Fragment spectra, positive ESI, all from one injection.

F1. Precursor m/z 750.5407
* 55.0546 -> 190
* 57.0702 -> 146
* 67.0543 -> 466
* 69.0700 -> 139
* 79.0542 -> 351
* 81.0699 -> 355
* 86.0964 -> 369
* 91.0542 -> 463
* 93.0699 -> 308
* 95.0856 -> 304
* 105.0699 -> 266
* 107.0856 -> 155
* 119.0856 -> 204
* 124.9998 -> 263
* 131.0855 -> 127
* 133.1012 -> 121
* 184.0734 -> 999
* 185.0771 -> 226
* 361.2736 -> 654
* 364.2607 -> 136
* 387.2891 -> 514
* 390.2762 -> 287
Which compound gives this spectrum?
Tentative composition C43H77NO7P+. Class: Glycerophospholipids. Estimated probability 0.76. Elutes at 3.7 min.

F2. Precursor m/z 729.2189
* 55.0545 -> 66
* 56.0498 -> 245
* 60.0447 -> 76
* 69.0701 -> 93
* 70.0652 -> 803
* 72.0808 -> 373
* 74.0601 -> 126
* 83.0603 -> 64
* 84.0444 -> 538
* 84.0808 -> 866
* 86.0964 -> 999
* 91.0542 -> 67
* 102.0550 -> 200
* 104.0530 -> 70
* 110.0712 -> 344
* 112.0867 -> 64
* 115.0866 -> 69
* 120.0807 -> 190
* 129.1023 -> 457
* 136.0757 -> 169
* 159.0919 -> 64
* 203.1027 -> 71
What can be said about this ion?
Low-mass fragments fit 129.1023 C6H13N2O+, 110.0712 C5H8N3+, 86.0964 C5H12N+, 84.0808 C5H10N+, 84.0444 C4H6NO+, 72.0808 C4H10N+, 70.0652 C4H8N+, 56.0498 C3H6N+. Possible markers: 110.0712 (histidine immonium), 86.0964 (leucine or isoleucine immonium), 84.0808 (lysine or pipecolate immonium). Formula: undetermined. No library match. Elutes at 6.0 min.

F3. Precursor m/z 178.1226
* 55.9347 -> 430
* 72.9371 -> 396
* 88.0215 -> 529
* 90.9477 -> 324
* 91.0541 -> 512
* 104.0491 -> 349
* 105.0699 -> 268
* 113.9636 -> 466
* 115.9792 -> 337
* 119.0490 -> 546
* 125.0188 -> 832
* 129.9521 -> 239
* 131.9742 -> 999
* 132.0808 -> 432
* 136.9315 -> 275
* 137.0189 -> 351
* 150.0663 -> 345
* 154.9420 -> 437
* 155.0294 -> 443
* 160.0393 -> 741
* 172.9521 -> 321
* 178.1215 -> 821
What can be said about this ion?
Mass differences fit C2H6O to 132.0808, C3H9N to 119.0490. Fragments: 119.0490 C8H7O+, 91.0541 C7H7+. C11H16NO+; most likely C11H15NO as [M+H]+. No structure assigned. Some main peaks are unassigned, so the spectrum may be mixed. Elutes at 6.6 min.

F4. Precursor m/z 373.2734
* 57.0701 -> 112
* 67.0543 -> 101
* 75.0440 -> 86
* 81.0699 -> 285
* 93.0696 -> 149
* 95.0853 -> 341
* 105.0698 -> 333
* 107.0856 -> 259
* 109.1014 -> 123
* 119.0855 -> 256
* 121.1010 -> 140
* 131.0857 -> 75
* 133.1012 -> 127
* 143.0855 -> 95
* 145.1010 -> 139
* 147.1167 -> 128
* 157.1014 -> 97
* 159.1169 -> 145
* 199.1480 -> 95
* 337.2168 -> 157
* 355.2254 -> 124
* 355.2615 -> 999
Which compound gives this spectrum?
Ion formula C24H37O3+; adduct and structure open. Class: Steroids and steroid derivatives. Estimated probability 0.99. Elutes at 0.2 min.

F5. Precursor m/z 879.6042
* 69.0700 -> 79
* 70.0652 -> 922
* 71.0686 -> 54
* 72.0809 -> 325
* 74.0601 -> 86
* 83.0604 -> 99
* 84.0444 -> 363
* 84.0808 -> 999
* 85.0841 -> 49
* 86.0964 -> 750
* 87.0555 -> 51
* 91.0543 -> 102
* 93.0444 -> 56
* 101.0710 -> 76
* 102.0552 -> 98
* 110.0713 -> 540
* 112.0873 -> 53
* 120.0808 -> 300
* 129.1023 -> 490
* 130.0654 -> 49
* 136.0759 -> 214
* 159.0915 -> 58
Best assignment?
Low-mass fragments fit 129.1023 C6H13N2O+, 120.0808 C8H10N+, 110.0713 C5H8N3+, 86.0964 C5H12N+, 84.0808 C5H10N+, 84.0444 C4H6NO+, 72.0809 C4H10N+, 70.0652 C4H8N+. Possible markers: 120.0808 (phenylalanine immonium), 110.0713 (histidine immonium), 86.0964 (leucine or isoleucine immonium). Formula: undetermined. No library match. Elutes at 6.1 min.

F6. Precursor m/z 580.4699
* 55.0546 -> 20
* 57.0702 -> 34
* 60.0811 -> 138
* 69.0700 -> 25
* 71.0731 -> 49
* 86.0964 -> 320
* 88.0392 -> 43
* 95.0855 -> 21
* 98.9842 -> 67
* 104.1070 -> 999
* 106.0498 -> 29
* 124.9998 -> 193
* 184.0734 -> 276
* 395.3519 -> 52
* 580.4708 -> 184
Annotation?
C31H67NO6P+; most likely C31H66NO6P as [M+H]+. No structure assigned. Class: Glycerophospholipids. Estimated probability 0.96. Elutes at 3.7 min.

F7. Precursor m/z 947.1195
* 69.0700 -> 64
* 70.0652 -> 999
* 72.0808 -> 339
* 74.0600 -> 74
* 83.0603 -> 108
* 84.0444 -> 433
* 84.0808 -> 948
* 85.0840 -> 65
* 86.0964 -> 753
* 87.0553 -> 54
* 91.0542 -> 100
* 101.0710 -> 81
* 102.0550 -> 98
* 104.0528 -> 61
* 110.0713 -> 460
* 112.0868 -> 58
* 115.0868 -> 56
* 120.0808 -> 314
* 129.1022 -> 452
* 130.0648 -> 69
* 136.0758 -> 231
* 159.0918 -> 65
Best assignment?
Low-mass fragments fit 129.1022 C6H13N2O+, 120.0808 C8H10N+, 110.0713 C5H8N3+, 86.0964 C5H12N+, 84.0808 C5H10N+, 84.0444 C4H6NO+, 72.0808 C4H10N+, 70.0652 C4H8N+. Possible markers: 120.0808 (phenylalanine immonium), 110.0713 (histidine immonium), 86.0964 (leucine or isoleucine immonium). Formula: undetermined. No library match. Elutes at 6.0 min.

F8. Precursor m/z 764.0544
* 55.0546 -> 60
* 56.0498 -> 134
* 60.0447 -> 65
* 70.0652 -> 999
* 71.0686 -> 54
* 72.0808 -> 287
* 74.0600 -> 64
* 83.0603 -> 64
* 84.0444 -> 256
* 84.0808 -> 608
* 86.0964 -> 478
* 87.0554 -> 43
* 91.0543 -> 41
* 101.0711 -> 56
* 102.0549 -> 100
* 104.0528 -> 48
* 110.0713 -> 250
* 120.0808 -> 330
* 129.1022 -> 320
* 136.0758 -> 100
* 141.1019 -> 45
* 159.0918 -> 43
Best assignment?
Low-mass fragments fit 129.1022 C6H13N2O+, 120.0808 C8H10N+, 110.0713 C5H8N3+, 86.0964 C5H12N+, 84.0808 C5H10N+, 84.0444 C4H6NO+, 72.0808 C4H10N+, 70.0652 C4H8N+. Possible markers: 120.0808 (phenylalanine immonium), 110.0713 (histidine immonium), 86.0964 (leucine or isoleucine immonium). Formula: undetermined. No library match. Elutes at 2.4 min.

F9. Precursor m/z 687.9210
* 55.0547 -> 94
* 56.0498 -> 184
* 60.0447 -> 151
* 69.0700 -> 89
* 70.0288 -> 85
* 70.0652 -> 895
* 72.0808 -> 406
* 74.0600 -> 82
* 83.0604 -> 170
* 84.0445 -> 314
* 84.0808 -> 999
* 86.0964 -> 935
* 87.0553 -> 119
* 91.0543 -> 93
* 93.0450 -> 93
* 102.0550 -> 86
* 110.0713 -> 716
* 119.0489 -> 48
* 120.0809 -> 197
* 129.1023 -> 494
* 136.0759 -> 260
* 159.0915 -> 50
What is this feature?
Low-mass fragments fit 136.0759 C8H10NO+, 129.1023 C6H13N2O+, 110.0713 C5H8N3+, 86.0964 C5H12N+, 84.0808 C5H10N+, 84.0445 C4H6NO+, 72.0808 C4H10N+, 70.0652 C4H8N+. Possible markers: 136.0759 (tyrosine immonium), 110.0713 (histidine immonium), 86.0964 (leucine or isoleucine immonium). Formula: undetermined. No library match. Elutes at 6.1 min.

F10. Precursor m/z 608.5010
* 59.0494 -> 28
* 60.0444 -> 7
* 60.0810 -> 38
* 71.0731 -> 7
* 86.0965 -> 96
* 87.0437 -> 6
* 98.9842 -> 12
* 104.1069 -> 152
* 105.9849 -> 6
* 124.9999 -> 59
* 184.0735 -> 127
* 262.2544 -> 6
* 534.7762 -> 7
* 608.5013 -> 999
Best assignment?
Formula candidates: C33H71NO6P+, score 0.71. If right, neutral C33H70NO6P, [M+H]+. Under C33H71NO6P+: fragment formulas: 184.0735 C5H15NO4P+, 104.1069 C5H14NO+. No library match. Elutes at 4.1 min.

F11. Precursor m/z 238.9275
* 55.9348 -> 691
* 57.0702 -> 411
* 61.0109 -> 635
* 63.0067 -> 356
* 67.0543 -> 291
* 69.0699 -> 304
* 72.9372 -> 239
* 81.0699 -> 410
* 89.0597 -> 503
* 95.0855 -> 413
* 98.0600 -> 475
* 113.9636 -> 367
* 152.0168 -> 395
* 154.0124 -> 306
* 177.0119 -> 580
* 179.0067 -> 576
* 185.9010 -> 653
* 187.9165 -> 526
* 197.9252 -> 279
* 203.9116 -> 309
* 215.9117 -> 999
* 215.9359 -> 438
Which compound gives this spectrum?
Formula: undetermined. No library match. Elutes at 6.6 min.

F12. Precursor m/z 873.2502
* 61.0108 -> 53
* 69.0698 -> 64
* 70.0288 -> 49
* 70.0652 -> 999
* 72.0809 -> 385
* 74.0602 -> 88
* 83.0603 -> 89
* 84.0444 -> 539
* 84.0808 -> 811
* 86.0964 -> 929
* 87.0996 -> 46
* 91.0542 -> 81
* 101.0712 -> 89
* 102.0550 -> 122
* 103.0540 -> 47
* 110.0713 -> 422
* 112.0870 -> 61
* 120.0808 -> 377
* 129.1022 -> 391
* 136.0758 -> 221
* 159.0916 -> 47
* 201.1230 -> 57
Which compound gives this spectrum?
Low-mass fragments fit 129.1022 C6H13N2O+, 120.0808 C8H10N+, 110.0713 C5H8N3+, 86.0964 C5H12N+, 84.0808 C5H10N+, 84.0444 C4H6NO+, 72.0809 C4H10N+, 70.0652 C4H8N+. Possible markers: 120.0808 (phenylalanine immonium), 110.0713 (histidine immonium), 86.0964 (leucine or isoleucine immonium). Formula: undetermined. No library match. Elutes at 5.9 min.

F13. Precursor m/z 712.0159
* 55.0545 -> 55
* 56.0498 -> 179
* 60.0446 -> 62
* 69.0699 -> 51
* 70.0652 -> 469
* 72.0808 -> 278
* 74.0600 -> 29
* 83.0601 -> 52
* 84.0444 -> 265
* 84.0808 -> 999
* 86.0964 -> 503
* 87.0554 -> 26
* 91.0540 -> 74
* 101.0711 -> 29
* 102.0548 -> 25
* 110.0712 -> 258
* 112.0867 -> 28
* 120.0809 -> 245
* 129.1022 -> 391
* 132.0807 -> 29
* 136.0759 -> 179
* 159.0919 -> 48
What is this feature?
Low-mass fragments fit 129.1022 C6H13N2O+, 120.0809 C8H10N+, 110.0712 C5H8N3+, 86.0964 C5H12N+, 84.0808 C5H10N+, 84.0444 C4H6NO+, 72.0808 C4H10N+, 70.0652 C4H8N+. Possible markers: 120.0809 (phenylalanine immonium), 110.0712 (histidine immonium), 86.0964 (leucine or isoleucine immonium). Formula: undetermined. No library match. Elutes at 6.2 min.

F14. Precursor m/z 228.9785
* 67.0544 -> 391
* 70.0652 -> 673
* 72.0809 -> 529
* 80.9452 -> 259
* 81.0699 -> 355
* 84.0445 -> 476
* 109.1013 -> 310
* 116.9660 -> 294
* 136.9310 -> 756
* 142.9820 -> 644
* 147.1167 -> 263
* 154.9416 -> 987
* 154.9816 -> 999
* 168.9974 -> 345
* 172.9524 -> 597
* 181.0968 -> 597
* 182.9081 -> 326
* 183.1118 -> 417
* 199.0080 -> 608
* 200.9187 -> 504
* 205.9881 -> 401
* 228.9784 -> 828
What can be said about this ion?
Formula: undetermined. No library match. Elutes at 7.4 min.

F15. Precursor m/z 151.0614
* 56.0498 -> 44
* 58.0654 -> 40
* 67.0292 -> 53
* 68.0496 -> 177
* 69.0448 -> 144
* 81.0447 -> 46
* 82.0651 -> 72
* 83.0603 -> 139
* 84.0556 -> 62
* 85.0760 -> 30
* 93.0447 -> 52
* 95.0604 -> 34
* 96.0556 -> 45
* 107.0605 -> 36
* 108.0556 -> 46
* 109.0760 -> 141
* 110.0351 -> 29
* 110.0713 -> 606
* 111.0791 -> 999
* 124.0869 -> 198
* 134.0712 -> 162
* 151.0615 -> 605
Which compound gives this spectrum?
Tentative composition C6H7N4O+. Some main peaks are unassigned, so the spectrum may be mixed. Elutes at 4.3 min.

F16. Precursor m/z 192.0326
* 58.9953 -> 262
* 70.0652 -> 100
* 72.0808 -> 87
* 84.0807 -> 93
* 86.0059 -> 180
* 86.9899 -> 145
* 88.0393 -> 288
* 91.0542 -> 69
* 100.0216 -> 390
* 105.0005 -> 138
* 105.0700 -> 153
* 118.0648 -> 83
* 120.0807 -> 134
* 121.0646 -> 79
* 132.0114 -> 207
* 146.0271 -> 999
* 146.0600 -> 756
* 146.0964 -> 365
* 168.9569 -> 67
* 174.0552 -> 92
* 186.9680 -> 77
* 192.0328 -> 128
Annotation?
Mass differences fit CH2O2 to 146.0271, C2H4O2 to 132.0114. Fragment formulas: 146.0271 C5H8NO2S+, 100.0216 C4H6NS+, 88.0393 C3H6NO2+. C6H10NO4S+; most likely C6H9NO4S as [M+H]+. No structure assigned. Class: Carboxylic acids and derivatives. Estimated probability 0.81. Elutes at 0.7 min.
Chance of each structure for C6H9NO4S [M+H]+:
  2-(carboxymethyl)-1,3-thiazolidine-4-carboxylic acid, O=C(O)CC1NC(C(=O)O)CS1, p=30%
  2-methyl-1,3-thiazolidine-2,4-dicarboxylic acid, CC1(C(=O)O)NC(C(=O)O)CS1, p=27%
  thiomorpholine-3,5-dicarboxylic acid, O=C(O)C1CSCC(C(=O)O)N1, p=5%
  none of these, p=38%

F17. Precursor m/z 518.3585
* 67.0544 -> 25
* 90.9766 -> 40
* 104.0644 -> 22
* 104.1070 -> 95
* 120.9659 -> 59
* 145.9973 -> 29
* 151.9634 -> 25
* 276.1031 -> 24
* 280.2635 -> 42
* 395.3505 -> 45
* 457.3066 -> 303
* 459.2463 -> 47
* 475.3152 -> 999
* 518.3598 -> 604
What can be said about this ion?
Probably LPE O-20:0, C25H54NO6P, as [M+Na]+. Estimated probability 0.88. Elutes at 5.6 min.

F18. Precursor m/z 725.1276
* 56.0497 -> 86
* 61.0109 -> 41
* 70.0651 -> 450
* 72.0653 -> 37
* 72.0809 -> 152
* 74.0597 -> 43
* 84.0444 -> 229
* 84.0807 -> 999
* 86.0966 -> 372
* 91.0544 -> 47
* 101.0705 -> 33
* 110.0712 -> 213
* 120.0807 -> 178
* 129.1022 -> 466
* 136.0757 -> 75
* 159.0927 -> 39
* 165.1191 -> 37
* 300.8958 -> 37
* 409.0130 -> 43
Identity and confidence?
Low-mass fragments fit 129.1022 C6H13N2O+, 120.0807 C8H10N+, 110.0712 C5H8N3+, 86.0966 C5H12N+, 84.0807 C5H10N+, 84.0444 C4H6NO+, 72.0809 C4H10N+, 70.0651 C4H8N+. Possible markers: 120.0807 (phenylalanine immonium), 110.0712 (histidine immonium), 86.0966 (leucine or isoleucine immonium). Formula: undetermined. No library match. Elutes at 6.3 min.

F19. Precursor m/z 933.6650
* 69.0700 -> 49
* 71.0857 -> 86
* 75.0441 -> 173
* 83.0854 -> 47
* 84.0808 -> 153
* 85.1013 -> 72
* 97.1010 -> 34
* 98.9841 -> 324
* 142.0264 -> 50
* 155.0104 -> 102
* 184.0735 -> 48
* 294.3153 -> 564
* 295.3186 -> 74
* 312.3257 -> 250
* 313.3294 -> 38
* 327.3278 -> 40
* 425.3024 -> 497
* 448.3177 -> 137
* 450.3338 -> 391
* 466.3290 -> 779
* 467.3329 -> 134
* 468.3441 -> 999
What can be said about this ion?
Low-mass fragments fit 85.1013 C6H13+, 84.0808 C5H10N+, 75.0441 C3H7O2+, 71.0857 C5H11+. Possible markers: 84.0808 (lysine or pipecolate immonium). Formula: undetermined. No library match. Elutes at 3.1 min.

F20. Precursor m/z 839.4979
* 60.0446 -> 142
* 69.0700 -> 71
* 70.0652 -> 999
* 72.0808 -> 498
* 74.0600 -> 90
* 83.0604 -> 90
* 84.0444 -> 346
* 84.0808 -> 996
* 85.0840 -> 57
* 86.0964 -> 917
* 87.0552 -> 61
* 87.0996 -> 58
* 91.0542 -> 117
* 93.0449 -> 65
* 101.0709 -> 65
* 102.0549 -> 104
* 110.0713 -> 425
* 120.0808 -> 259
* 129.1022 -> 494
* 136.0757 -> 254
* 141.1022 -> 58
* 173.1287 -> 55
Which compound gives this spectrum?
Low-mass fragments fit 129.1022 C6H13N2O+, 120.0808 C8H10N+, 110.0713 C5H8N3+, 86.0964 C5H12N+, 84.0808 C5H10N+, 84.0444 C4H6NO+, 72.0808 C4H10N+, 70.0652 C4H8N+. Possible markers: 120.0808 (phenylalanine immonium), 110.0713 (histidine immonium), 86.0964 (leucine or isoleucine immonium). Formula: undetermined. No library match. Elutes at 6.1 min.

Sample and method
Organism: Mus musculus
Acquired on: Q Exactive
This injection: setting: ileum; health: Chagas disease; material: small intestine tissue; distance from anus: 15 cm; treatment: Trypanosoma cruzi infection; method: C8 reverse phase, positive mode, Q Exactive ddMS2; time: 12 days post infection
Dataset: Mice GIMap Small-Intestine Positive
